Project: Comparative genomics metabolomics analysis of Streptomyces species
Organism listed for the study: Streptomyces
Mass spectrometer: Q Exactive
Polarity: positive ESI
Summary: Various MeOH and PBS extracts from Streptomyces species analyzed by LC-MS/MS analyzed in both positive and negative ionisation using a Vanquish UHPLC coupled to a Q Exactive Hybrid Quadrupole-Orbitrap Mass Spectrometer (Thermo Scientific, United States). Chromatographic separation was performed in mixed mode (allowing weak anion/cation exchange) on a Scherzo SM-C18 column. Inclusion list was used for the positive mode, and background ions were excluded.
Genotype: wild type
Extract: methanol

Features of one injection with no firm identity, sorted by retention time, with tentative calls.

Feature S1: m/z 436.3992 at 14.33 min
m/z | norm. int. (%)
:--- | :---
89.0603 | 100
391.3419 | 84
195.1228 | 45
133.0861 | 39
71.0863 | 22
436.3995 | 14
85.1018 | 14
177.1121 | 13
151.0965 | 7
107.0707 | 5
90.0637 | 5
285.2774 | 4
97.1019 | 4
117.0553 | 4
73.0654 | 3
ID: [M+NH4]+ of C24H50O5; a weak lead is 2-[2-[2-(2-hexadecoxyethoxy)ethoxy]ethoxy]ethanol, CCCCCCCCCCCCCCCCOCCOCCOCCOCCO or something close to it. Likely class: Organooxygen compounds.
Possible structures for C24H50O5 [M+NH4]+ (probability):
  2-[2-[2-(2-hexadecoxyethoxy)ethoxy]ethoxy]ethanol, CCCCCCCCCCCCCCCCOCCOCCOCCOCCO (59%)
  other (41%)
Fragment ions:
  71.0863 C5H11+
  85.1018 C6H13+
  107.0707 C4H11O3+
  151.0965 C6H15O4+
  195.1228 C8H19O5+
  391.3419 C22H47O5+ loss of C2H7N
  436.3995 precursor

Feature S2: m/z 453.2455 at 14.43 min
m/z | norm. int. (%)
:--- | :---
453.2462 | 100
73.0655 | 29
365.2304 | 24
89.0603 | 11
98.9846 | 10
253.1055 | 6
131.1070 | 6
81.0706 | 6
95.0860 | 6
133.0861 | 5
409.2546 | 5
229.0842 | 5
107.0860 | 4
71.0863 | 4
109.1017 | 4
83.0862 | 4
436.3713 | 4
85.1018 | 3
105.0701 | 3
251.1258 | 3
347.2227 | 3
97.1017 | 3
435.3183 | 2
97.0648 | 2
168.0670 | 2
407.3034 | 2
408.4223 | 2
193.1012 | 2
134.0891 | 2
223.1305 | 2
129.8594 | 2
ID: Tentative formulas, best first: C22H38NaO8+ 0.24. Fragments with one fitting formula: 133.0861 C6H13O3+, 131.1070 C7H15O2+, 109.1017 C8H13+, 107.0860 C8H11+, 105.0701 C8H9+, 97.1017 C7H13+, 97.0648 C6H9O+, 95.0860 C7H11+, 89.0603 C4H9O2+, 85.1018 C6H13+, 83.0862 C6H11+, 81.0706 C6H9+, 73.0655 C4H9O+. Often a marker: 133.0861 (polyethylene glycol unit), 89.0603 (polyethylene glycol unit); isomers are possible.

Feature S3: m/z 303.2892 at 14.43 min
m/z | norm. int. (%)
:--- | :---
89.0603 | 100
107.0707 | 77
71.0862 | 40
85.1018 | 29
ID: [M+H]+ of C18H38O3; a weak lead is 2-(2-tetradecoxyethoxy)ethanol, CCCCCCCCCCCCCCOCCOCCO or something close to it.
Possible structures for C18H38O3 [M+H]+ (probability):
  2-(2-tetradecoxyethoxy)ethanol, CCCCCCCCCCCCCCOCCOCCO (50%)
  other (50%)
Fragment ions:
  71.0862 C5H11+
  85.1018 C6H13+
  107.0707 C4H11O3+

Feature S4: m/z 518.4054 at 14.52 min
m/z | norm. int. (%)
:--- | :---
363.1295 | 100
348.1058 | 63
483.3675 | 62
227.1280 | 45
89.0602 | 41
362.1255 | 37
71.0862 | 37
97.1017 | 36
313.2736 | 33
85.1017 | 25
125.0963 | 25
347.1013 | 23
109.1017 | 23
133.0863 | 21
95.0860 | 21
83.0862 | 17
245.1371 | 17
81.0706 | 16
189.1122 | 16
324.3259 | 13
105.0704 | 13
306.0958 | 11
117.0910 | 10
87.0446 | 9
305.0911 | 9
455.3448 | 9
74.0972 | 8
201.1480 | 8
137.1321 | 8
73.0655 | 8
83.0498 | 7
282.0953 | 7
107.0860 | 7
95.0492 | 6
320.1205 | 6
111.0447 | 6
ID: Best ion formula, uncertain: C28H56NO7+.
Fragment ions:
  71.0862 C5H11+
  73.0655 C4H9O+
  74.0972 C4H12N+
  81.0706 C6H9+
  83.0498 C5H7O+
  83.0862 C6H11+
  85.1017 C6H13+
  87.0446 C4H7O2+
  95.0492 C6H7O+
  95.0860 C7H11+
  97.1017 C7H13+
  105.0704 C8H9+
  107.0860 C8H11+
  109.1017 C8H13+
  111.0447 C6H7O2+
  117.0910 C6H13O2+
  125.0963 C8H13O+
  137.1321 C10H17+
  189.1122 C9H17O4+
  227.1280 C12H19O4+
  313.2736 C19H37O3+
  324.3259 C21H42NO+

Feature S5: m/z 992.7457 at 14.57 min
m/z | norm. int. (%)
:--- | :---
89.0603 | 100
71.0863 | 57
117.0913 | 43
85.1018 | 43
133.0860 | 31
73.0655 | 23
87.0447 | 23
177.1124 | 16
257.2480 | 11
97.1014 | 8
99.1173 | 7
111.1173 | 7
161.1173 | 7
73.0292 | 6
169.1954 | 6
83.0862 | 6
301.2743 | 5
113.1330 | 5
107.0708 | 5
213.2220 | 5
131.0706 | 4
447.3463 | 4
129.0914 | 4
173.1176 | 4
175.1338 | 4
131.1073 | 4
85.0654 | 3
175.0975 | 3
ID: C50H106NO17+; most likely C50H102O17 as [M+NH4]+. No structure assigned.
Possible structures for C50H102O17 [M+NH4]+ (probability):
  CCCCCCCCCCCCCCCCCCOCCOCCOCCOCCOCCOCCOCCOCCOCCOCCOCCOCCOCCOCCOCCOCCO (52%)
  CC(C)CCCCCCCCCCCCCCCOCCOCCOCCOCCOCCOCCOCCOCCOCCOCCOCCOCCOCCOCCOCCOCCO (4%)
  other (44%)
Fragment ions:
  71.0863 C5H11+
  73.0292 C3H5O2+
  73.0655 C4H9O+
  83.0862 C6H11+
  85.1018 C6H13+
  87.0447 C4H7O2+
  89.0603 C4H9O2+
  97.1014 C7H13+
  99.1173 C7H15+
  107.0708 C4H11O3+
  111.1173 C8H15+
  113.1330 C8H17+
  117.0913 C6H13O2+
  129.0914 C7H13O2+
  131.0706 C6H11O3+
  133.0860 C6H13O3+
  161.1173 C8H17O3+
  169.1954 C12H25+
  177.1124 C8H17O4+
  213.2220 C14H29O+
  257.2480 C16H33O2+
  301.2743 C18H37O3+

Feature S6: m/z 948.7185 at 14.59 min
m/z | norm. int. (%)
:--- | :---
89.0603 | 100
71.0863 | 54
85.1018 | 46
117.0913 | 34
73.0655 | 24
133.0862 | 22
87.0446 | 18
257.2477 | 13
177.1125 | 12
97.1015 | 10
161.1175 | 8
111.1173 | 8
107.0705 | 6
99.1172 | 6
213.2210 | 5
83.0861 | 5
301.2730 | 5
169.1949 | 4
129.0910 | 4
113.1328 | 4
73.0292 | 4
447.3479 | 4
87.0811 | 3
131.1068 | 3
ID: C48H102NO16+; most likely C48H98O16 as [M+NH4]+. No structure assigned.
Possible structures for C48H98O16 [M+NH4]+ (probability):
  CCCCCCCCCCCCCCCCCCOCCOCCOCCOCCOCCOCCOCCOCCOCCOCCOCCOCCOCCOCCOCCO (48%)
  other (52%)
Fragment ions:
  71.0863 C5H11+
  73.0655 C4H9O+
  83.0861 C6H11+
  85.1018 C6H13+
  87.0446 C4H7O2+
  89.0603 C4H9O2+
  97.1015 C7H13+
  99.1172 C7H15+
  107.0705 C4H11O3+
  111.1173 C8H15+
  117.0913 C6H13O2+
  129.0910 C7H13O2+
  133.0862 C6H13O3+
  161.1175 C8H17O3+
  169.1949 C12H25+
  177.1125 C8H17O4+
  213.2210 C14H29O+
  257.2477 C16H33O2+

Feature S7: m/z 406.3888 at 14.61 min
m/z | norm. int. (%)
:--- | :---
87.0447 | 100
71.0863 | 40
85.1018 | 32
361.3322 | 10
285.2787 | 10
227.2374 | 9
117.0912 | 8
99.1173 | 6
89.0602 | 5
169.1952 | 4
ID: Losses from the precursor: C2H7N to 361.3322. Fragments with one fitting formula: 117.0912 C6H13O2+, 99.1173 C7H15+, 87.0447 C4H7O2+, 85.1018 C6H13+, 71.0863 C5H11+.

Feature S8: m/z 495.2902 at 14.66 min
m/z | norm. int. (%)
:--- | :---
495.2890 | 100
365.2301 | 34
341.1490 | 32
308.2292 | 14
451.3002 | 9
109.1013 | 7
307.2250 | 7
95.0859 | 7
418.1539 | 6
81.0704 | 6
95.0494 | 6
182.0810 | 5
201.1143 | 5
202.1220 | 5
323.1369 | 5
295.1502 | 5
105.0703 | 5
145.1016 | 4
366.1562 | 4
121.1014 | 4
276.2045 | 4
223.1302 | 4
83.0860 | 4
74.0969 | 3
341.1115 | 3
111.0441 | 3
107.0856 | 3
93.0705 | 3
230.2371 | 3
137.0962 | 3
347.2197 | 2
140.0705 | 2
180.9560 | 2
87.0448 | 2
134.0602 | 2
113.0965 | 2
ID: Fragments with one fitting formula: 145.1016 C11H13+, 137.0962 C9H13O+, 121.1014 C9H13+, 113.0965 C7H13O+, 111.0441 C6H7O2+, 109.1013 C8H13+, 107.0856 C8H11+, 105.0703 C8H9+, 95.0859 C7H11+, 95.0494 C6H7O+, 93.0705 C7H9+, 87.0448 C4H7O2+, 83.0860 C6H11+, 81.0704 C6H9+, 74.0969 C4H12N+.
